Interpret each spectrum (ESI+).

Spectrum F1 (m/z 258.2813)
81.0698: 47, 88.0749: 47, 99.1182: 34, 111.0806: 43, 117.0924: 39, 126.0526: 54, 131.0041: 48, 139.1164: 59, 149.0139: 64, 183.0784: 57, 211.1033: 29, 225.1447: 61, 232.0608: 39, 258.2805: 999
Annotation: Tentative composition C16H36NO+. This scan alone may not settle the call. Retention time: 613 s.

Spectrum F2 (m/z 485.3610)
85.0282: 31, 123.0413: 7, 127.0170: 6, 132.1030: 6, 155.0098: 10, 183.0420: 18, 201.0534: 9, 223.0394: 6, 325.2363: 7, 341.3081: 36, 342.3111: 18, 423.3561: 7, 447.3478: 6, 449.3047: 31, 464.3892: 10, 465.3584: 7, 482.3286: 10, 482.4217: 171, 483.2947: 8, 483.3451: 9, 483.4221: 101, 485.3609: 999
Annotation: Tentative composition C29H50NaO4+. Another ion of the same compound would help confirm this. Retention time: 609 s.

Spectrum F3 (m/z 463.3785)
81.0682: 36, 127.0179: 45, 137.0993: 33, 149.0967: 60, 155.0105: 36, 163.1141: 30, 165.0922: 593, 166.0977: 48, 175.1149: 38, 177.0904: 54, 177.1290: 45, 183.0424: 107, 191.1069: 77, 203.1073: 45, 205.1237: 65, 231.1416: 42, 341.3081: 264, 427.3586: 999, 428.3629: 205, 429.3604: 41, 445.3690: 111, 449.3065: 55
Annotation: [M+H]+ of C29H50O4; a weak lead is Cc1c(C)c2c(c(C)c1O)CCC(C)(CCCC(C)CCCC(C)(O)CCCC(C)(C)O)O2 or something close to it. Class: Prenol lipids. (p = 0.51). Retention time: 602 s.
Annotated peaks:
- 149.0967 = C10H13O+
- 165.0922 = C10H13O2+
- 177.0904 = C11H13O2+
- 177.1290 = C12H17O+
- 191.1069 = C12H15O2+
- 203.1073 = C13H15O2+
- 205.1237 = C13H17O2+
- 231.1416 = C15H19O2+
- 341.3081 = C21H41O3+
- 427.3586 = C29H47O2+ (loss of 2 H2O)
- 445.3690 = C29H49O3+ (loss of H2O)
Chance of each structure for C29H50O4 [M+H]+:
- Cc1c(C)c2c(c(C)c1O)CCC(C)(CCCC(C)CCCC(C)(O)CCCC(C)(C)O)O2: 0.37
- CC1=C(C)C(=O)C(CCC(C)(O)CCCC(C)CCCC(C)CCCC(C)(C)O)=C(C)C1=O: 0.10
- Cc1c(C)c2c(c(C)c1O)CCC(C)(CCCC(C)CC(O)CC(C)CCCC(C)(C)O)O2: 0.09
- Cc1c(C)c2c(c(C)c1O)CC(O)C(C)(CCCC(C)CCCC(C)CCCC(C)CO)O2 (in silico): 0.04
- none of these: 0.40

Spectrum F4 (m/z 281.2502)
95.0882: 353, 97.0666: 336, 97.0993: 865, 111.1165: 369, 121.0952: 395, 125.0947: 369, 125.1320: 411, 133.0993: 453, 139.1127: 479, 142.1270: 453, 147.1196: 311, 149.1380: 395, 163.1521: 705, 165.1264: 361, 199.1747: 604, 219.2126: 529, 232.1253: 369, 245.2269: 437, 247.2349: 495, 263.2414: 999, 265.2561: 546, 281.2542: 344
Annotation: Tentative composition C18H33O2+. Much of the strong signal is not assigned to this ion. Retention time: 586 s.

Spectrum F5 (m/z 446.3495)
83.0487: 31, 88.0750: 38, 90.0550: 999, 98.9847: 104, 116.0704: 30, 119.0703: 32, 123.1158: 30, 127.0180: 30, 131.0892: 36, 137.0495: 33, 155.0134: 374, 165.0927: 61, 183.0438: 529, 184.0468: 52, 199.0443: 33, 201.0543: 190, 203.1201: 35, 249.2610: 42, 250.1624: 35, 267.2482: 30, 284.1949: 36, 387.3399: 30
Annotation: Tentative composition C24H48NO6+. This scan alone may not settle the call. Retention time: 586 s.

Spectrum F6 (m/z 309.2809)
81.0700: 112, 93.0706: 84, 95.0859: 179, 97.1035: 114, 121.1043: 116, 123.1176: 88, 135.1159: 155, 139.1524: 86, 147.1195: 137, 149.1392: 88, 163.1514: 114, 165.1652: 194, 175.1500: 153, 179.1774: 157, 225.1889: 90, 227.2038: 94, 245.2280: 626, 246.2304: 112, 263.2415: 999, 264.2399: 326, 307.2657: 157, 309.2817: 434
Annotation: C20H37O2+; most likely C20H36O2 as [M+H]+. No structure assigned. Class: Fatty Acyls. (p = 0.82). Retention time: 586 s.
Annotated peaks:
- 81.0700 = C6H9+
- 93.0706 = C7H9+
- 95.0859 = C7H11+
- 97.1035 = C7H13+
- 123.1176 = C9H15+
- 135.1159 = C10H15+
- 147.1195 = C11H15+
- 165.1652 = C12H21+
- 227.2038 = C14H27O2+ (loss of C6H10)
- 245.2280 = C18H29+ (loss of C2H8O2)
- 263.2415 = C18H31O+ (loss of C2H6O)
- 309.2817 = precursor

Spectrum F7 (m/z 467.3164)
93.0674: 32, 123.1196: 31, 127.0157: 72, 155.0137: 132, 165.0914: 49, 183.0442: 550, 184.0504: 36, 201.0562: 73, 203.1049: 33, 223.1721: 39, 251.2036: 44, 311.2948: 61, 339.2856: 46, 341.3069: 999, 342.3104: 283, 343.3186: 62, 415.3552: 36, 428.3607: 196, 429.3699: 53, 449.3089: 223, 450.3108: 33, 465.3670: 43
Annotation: C23H48O7P+; most likely C23H47O7P as [M+H]+. No structure assigned. (p = 0.87). Retention time: 601 s.
Annotated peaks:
- 127.0157 = C2H8O4P+
- 165.0914 = C10H13O2+
- 251.2036 = C16H27O2+
- 311.2948 = C20H39O2+
- 341.3069 = C21H41O3+
- 343.3186 = C21H43O3+
- 449.3089 = C23H46O6P+ (loss of H2O)
Chance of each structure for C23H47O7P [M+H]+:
- CCCCCCCCCCCCCCCCCC(=O)OCC(O)COP(=O)(O)OCC (in silico): 0.15
- CCCCCCCCCCCCCCCCCC(=O)OCC(O)COP(=O)(OC)OC (in silico): 0.06
- none of these: 0.79

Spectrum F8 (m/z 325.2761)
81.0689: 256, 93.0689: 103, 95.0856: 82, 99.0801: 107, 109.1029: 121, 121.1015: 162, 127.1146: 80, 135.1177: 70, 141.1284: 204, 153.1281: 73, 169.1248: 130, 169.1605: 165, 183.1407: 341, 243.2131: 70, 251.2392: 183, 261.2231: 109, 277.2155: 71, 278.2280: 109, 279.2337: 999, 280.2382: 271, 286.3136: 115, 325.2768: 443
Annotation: A weak lead: FA 18:2;O ethyl ester, C20H36O3, [M+H]+. (p = 0.55). Retention time: 608 s.
Annotated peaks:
- 81.0689 = C6H9+
- 93.0689 = C7H9+
- 95.0856 = C7H11+
- 99.0801 = C6H11O+
- 109.1029 = C8H13+
- 121.1015 = C9H13+
- 135.1177 = C10H15+
- 141.1284 = C9H17O+
- 153.1281 = C10H17O+
- 169.1248 = C10H17O2+
- 169.1605 = C11H21O+
- 183.1407 = C11H19O2+
- 243.2131 = C18H27+ (loss of C2H10O3)
- 251.2392 = C17H31O+ (loss of C3H6O2)
- 261.2231 = C18H29O+ (loss of C2H8O2)
- 277.2155 = C18H29O2+ (loss of C2H8O)
- 279.2337 = C18H31O2+ (loss of C2H6O)
- 325.2768 = precursor

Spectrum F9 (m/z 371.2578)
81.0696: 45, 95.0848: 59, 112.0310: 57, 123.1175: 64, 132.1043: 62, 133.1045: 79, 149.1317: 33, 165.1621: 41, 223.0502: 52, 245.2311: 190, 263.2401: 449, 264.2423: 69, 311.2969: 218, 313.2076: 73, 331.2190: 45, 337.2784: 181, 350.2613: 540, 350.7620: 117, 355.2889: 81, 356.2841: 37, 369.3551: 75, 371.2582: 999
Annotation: Tentative composition C22H36NaO3+. Another ion of the same compound would help confirm this. Retention time: 572 s.

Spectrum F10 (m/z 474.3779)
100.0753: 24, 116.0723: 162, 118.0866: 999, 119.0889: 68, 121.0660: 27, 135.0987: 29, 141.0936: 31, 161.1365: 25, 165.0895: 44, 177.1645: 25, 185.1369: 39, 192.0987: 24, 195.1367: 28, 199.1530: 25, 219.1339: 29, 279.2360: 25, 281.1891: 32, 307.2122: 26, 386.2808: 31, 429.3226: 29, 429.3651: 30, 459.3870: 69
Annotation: Tentative composition C26H52NO6+. This scan alone may not settle the call. (p = 0.80). Retention time: 597 s.
Annotated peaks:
- 116.0723 = C5H10NO2+
- 118.0866 = C5H12NO2+

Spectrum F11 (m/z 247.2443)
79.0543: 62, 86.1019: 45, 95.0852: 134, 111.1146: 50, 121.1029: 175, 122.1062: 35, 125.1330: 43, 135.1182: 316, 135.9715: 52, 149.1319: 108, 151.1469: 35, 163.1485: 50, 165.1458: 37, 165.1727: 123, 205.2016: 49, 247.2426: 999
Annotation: Tentative composition C18H31+. Possibly formed in the source. (p = 0.80). Retention time: 589 s.
Annotated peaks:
- 79.0543 = C6H7+
- 95.0852 = C7H11+
- 121.1029 = C9H13+
- 125.1330 = C9H17+
- 135.1182 = C10H15+
- 149.1319 = C11H17+ (loss of C7H14)
- 163.1485 = C12H19+ (loss of C6H12)
- 247.2426 = precursor

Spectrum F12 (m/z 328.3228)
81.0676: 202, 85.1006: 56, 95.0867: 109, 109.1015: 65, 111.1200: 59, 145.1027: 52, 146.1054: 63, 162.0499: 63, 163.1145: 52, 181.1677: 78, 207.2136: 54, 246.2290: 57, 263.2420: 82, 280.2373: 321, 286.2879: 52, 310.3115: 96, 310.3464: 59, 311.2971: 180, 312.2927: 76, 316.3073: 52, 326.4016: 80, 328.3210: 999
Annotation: Tentative composition C20H42NO2+. Retention time: 604 s.

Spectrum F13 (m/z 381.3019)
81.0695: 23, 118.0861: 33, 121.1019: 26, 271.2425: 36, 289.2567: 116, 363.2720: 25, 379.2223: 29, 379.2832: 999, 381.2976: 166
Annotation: The ion is C23H41O4+. This scan alone may not settle the call. Retention time: 577 s.

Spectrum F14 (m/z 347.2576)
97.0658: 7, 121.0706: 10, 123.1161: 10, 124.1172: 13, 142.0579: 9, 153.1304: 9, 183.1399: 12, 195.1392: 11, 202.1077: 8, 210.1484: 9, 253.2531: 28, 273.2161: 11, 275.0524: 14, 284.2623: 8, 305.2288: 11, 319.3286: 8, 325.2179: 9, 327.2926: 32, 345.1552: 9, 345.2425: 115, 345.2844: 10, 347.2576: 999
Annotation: Tentative composition C20H36NaO3+. This scan alone may not settle the call. Retention time: 606 s.

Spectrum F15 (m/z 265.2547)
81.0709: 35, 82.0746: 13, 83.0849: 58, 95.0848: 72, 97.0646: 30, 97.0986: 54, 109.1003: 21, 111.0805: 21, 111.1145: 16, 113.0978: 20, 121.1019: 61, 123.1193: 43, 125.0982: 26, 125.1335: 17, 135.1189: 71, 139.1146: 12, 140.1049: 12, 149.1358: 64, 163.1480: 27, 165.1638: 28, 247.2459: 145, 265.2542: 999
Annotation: The ion is C18H33O+. This scan alone may not settle the call. (p = 0.98). Retention time: 591 s.
Annotated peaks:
- 81.0709 = C6H9+
- 83.0849 = C6H11+
- 95.0848 = C7H11+
- 97.0646 = C6H9O+
- 109.1003 = C8H13+
- 111.0805 = C7H11O+
- 113.0978 = C7H13O+
- 121.1019 = C9H13+
- 123.1193 = C9H15+
- 125.0982 = C8H13O+
- 125.1335 = C9H17+
- 135.1189 = C10H15+
- 163.1480 = C12H19+
- 165.1638 = C12H21+
- 247.2459 = C18H31+ (loss of H2O)
- 265.2542 = precursor

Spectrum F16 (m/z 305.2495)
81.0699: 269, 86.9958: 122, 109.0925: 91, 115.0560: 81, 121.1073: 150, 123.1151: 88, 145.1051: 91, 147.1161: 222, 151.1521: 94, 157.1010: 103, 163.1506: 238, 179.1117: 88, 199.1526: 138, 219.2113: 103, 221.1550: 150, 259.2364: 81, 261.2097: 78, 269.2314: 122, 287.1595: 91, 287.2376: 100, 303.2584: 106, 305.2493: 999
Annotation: The ion is C20H33O2+. Retention time: 584 s.

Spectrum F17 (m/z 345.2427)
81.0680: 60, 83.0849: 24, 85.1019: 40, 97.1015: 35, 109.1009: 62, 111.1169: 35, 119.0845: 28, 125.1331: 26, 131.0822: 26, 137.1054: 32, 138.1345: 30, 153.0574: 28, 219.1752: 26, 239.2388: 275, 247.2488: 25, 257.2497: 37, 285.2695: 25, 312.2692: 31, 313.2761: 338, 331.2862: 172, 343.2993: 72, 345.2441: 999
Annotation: Tentative composition C20H34NaO3+. Another ion of the same compound would help confirm this. Retention time: 585 s.

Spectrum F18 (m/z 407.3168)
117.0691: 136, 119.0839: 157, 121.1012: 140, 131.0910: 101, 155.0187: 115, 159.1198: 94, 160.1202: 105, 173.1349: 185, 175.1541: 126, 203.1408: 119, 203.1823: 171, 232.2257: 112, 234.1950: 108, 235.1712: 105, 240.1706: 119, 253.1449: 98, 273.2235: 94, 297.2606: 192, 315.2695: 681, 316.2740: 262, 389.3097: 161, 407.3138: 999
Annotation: A weak lead: MG 22:4, C25H42O4, [M+H]+. (p = 0.52). Retention time: 596 s.
Annotated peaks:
- 117.0691 = C9H9+
- 121.1012 = C9H13+
- 173.1349 = C13H17+
- 203.1823 = C15H23+
- 235.1712 = C15H23O2+
- 253.1449 = C14H21O4+
- 273.2235 = C19H29O+
- 297.2606 = C22H33+
- 315.2695 = C22H35O+ (loss of C3H8O3)
- 389.3097 = C25H41O3+ (loss of H2O)
- 407.3138 = precursor

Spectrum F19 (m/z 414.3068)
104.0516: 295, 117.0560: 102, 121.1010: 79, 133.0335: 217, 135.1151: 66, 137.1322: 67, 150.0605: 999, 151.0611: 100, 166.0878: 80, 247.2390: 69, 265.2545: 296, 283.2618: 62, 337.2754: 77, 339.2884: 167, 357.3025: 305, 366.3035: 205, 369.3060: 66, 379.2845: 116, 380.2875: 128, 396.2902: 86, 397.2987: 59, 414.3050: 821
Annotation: Likely the lipid FA 18:1 amide of methionine (C23H43NO3S, [M+H]+). (p = 0.75). Retention time: 603 s.
Annotated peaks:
- 117.0560 = C5H9O3+
- 121.1010 = C9H13+
- 133.0335 = C5H9O2S+
- 137.1322 = C10H17+
- 150.0605 = C5H12NO2S+
- 166.0878 = C9H12NO2+
- 265.2545 = C18H33O+
- 283.2618 = C18H35O2+
- 337.2754 = C21H37O3+ (loss of C2H7NS)
- 339.2884 = C21H39O3+ (loss of C2H5NS)
- 366.3035 = C22H40NO3+ (loss of CH4S)
- 414.3050 = precursor

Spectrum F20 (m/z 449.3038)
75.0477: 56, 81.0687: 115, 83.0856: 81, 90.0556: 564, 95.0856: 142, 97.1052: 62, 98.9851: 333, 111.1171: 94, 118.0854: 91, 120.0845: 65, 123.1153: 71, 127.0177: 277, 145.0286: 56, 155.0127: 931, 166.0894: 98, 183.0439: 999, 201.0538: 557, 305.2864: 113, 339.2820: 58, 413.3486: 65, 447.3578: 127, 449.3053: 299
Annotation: Tentative composition C23H46O6P+. Retention time: 586 s.

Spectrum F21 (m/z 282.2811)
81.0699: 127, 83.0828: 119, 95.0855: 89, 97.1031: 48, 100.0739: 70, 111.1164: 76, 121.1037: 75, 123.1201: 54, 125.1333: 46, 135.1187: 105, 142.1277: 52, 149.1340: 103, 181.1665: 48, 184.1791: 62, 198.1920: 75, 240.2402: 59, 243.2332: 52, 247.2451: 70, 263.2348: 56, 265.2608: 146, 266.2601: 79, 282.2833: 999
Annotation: Tentative composition C18H36NO+. Retention time: 584 s.

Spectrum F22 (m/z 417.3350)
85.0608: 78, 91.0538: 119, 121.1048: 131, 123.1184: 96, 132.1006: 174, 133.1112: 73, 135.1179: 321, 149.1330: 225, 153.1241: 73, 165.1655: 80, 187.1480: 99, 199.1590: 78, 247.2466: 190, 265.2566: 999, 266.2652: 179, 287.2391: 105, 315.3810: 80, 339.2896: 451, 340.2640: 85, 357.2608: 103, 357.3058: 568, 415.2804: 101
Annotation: C27H45O3+; most likely C27H44O3 as [M+H]+. No structure assigned. This scan alone may not settle the call. (p = 0.76). Retention time: 588 s.
Annotated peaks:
- 91.0538 = C7H7+
- 123.1184 = C9H15+
- 135.1179 = C10H15+
- 149.1330 = C11H17+
- 165.1655 = C12H21+
- 187.1480 = C14H19+
- 265.2566 = C18H33O+
- 287.2391 = C20H31O+
- 339.2896 = C21H39O3+ (loss of C6H6)
Chance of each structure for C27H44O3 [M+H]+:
- Calcitriol, C=C1C(=CC=C2CCCC3(C)C2CCC3C(C)CCCC(C)(C)O)CC(O)CC1O: 0.27
- Tacalcitol, C=C1C(=CC=C2CCCC3(C)C2CCC3C(C)CCC(O)C(C)C)CC(O)CC1O: 0.10
- Secalciferol, C=C1CCC(O)CC1=CC=C1CCCC2(C)C1CCC2C(C)CCC(O)C(C)(C)O: 0.06
- none of these: 0.57

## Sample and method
Species: Mus musculus
MS platform: maXis
Preparation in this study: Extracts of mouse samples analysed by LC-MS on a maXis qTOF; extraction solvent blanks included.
Genotype: Cd8a knockout
Model: MUP-uPA
Study: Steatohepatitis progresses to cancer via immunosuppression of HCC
Tags: HCC, NAFLD, NASH
Repository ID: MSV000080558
